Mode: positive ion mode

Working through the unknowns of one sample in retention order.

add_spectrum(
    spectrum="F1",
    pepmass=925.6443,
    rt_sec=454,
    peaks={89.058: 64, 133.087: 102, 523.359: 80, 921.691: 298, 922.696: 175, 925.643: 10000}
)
Best ion formula, uncertain: C46H94NaO16+. Another ion of the same compound would help confirm this.

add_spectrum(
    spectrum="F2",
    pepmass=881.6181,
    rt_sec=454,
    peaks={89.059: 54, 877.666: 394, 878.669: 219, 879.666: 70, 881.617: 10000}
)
Best ion formula, uncertain: C44H90NaO15+. Another ion of the same compound would help confirm this.

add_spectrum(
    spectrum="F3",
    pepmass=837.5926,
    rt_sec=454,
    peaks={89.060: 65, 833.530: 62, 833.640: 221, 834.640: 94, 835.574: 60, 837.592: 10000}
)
Best ion formula, uncertain: C42H86NaO14+. Another ion of the same compound would help confirm this.

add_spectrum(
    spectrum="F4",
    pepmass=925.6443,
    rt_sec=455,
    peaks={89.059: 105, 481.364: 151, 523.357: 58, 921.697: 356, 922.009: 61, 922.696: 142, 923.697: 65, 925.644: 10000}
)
Best ion formula, uncertain: C46H94NaO16+. Another ion of the same compound would help confirm this.

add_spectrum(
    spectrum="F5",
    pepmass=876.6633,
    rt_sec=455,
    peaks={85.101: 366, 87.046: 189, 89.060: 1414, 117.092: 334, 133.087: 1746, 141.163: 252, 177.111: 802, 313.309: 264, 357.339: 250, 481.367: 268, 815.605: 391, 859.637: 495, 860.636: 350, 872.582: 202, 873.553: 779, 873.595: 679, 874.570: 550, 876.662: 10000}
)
Likely formula C44H90O15 ([M+NH4]+, ion C44H94NO15+).

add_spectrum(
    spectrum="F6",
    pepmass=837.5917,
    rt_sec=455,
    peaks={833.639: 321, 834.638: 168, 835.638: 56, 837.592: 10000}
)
Best ion formula, uncertain: C42H86NaO14+. Another ion of the same compound would help confirm this.

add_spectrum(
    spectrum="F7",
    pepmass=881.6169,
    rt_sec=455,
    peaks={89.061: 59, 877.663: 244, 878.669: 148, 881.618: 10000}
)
Best ion formula, uncertain: C44H90NaO15+. Another ion of the same compound would help confirm this.

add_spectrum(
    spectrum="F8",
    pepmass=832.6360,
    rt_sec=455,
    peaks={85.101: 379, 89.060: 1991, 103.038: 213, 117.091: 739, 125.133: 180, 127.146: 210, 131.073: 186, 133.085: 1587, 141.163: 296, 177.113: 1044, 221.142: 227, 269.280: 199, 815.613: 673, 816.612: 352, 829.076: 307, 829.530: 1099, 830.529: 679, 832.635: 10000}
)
Best ion formula, uncertain: C42H90NO14+. This scan alone may not settle the call.
Chance of each structure for C42H86O14 [M+NH4]+: CCCCCCCCCCCCCCCCOCCOCCOCCOCCOCCOCCOCCOCCOCCOCCOCCOCCOCCO (27%); something else (73%)
Assigned peaks: 85.101: C6H13+; 89.060: C4H9O2+; 103.038: C4H7O3+; 117.091: C6H13O2+; 125.133: C9H17+; 133.085: C6H13O3+; 141.163: C10H21+; 832.635: precursor
